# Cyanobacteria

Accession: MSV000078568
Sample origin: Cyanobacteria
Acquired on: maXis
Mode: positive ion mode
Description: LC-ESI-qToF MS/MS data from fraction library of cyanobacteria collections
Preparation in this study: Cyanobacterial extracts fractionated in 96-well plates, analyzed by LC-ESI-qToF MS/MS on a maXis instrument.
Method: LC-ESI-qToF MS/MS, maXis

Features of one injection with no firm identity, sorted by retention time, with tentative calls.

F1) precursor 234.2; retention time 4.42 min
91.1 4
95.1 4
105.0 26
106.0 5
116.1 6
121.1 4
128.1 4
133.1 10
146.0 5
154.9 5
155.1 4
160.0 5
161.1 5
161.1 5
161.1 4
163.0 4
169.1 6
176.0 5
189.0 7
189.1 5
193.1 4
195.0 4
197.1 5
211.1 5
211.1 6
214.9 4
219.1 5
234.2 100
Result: Tentative composition C15H24NO+.

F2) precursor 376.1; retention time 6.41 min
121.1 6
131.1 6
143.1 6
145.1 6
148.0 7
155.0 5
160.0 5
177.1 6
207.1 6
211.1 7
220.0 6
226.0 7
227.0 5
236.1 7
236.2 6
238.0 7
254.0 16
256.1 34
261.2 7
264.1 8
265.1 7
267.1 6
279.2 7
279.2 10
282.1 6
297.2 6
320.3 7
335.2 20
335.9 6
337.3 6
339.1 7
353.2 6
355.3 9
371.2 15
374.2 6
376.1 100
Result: Tentative composition C22H18NO5+.

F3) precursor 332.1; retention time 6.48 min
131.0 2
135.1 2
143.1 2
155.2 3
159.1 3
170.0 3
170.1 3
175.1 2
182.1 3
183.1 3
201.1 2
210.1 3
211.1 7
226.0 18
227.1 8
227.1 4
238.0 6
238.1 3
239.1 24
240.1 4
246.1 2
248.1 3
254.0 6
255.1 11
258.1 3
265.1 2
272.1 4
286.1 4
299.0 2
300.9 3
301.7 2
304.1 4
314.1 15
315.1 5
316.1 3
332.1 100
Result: Tentative composition C20H14NO4+. (p = 0.83)
